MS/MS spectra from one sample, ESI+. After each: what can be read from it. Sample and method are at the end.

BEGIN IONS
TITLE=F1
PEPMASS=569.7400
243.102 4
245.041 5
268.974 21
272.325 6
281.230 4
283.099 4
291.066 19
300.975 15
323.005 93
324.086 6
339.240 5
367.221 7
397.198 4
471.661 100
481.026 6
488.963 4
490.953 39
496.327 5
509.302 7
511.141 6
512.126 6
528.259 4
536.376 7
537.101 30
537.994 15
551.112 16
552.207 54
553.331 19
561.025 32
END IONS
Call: Likely inorganic or metal-containing ion. This scan alone may not settle the call. Estimated probability 0.78. RT 132 s.

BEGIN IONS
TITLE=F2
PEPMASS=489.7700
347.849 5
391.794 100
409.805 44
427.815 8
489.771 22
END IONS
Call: Likely inorganic or metal-containing ion. Estimated probability 0.80. RT 123 s.

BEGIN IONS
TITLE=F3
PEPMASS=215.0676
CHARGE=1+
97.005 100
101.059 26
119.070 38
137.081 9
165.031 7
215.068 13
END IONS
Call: Tentative composition C6H16O6P+. Class: Organic phosphonic acids and derivatives. Estimated probability 0.68. RT 140 s.

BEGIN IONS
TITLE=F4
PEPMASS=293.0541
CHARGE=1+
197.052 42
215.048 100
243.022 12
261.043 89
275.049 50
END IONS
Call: Likely inorganic or metal-containing ion. This scan alone may not settle the call. Estimated probability 0.78. RT 147 s.

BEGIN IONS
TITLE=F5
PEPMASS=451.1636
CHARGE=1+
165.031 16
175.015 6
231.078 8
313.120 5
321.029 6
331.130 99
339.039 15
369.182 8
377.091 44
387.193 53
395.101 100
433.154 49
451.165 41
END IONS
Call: Neutral losses: H2O to 433.154, C4H8 to 395.101. Candidate ion formulas, none certain: C19H33O8P2+ 0.52. The first would be C19H32O8P2 as [M+H]+. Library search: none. RT 144 s.

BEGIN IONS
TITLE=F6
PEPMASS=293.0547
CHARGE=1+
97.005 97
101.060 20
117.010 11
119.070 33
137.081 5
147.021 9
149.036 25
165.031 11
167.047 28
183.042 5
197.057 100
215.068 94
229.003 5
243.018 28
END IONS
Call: Likely inorganic or metal-containing ion. This scan alone may not settle the call. Estimated probability 0.78. RT 138 s.

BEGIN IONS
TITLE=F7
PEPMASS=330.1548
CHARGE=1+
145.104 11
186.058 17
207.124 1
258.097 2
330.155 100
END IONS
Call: Candidate ion formulas, none certain: C16H28NO2S2+ 0.81. The first would be C16H27NO2S2 as [M+H]+. Under C16H28NO2S2+: peaks explained: 186.058 C8H12NO2S+, 145.104 C8H17S+. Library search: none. RT 125 s.

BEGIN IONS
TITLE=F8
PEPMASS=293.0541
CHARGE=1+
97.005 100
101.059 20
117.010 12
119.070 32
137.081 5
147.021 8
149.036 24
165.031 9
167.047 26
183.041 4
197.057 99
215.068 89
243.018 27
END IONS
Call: Likely inorganic or metal-containing ion. This scan alone may not settle the call. Estimated probability 0.78. RT 147 s.

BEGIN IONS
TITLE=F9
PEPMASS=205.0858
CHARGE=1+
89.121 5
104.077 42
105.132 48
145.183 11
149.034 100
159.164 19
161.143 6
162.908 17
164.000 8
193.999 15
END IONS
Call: Tentative composition C12H13O3+. This scan alone may not settle the call. Some main peaks are unassigned, so the spectrum may be mixed. RT 127 s.

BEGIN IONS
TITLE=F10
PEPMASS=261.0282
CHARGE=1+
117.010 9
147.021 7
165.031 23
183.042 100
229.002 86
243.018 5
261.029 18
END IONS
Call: Likely metal adduct ion. Estimated probability 0.72. RT 149 s.

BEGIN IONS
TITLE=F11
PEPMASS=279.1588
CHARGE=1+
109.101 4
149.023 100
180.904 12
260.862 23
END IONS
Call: Ion C16H23O4+, likely [M+H]+ of C16H22O4; structure open. Class: Benzene and substituted derivatives. Estimated probability 0.87. RT 122 s.
Possible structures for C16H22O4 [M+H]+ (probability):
  Dibutyl phthalate, CCCCOC(=O)c1ccccc1C(=O)OCCCC: 30%
  MEHP, CCCCC(CC)COC(=O)c1ccccc1C(=O)O: 11%
  Diisobutyl phthalate, CC(C)COC(=O)c1ccccc1C(=O)OCC(C)C: 10%
  Octyl hydrogen phthalate, CCCCCCCCOC(=O)c1ccccc1C(=O)O: 6%
  something else: 43%

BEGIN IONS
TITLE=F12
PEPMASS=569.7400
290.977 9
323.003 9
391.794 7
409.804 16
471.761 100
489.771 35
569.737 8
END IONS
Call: Likely inorganic or metal-containing ion. Estimated probability 0.80. RT 131 s.

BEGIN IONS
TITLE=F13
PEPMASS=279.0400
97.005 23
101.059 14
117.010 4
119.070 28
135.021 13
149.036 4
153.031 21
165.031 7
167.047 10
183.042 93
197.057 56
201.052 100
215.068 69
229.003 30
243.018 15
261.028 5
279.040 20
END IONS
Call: Formula: undetermined. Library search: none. RT 134 s.

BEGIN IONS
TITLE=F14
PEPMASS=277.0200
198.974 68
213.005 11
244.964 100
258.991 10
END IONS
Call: Likely inorganic or metal-containing ion. Estimated probability 0.65. RT 136 s.

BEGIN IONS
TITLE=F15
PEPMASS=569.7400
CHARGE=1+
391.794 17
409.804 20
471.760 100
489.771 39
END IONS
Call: Likely inorganic or metal-containing ion. Estimated probability 0.80. RT 119 s.

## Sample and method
Acquired on: LTQ Velos ETD
This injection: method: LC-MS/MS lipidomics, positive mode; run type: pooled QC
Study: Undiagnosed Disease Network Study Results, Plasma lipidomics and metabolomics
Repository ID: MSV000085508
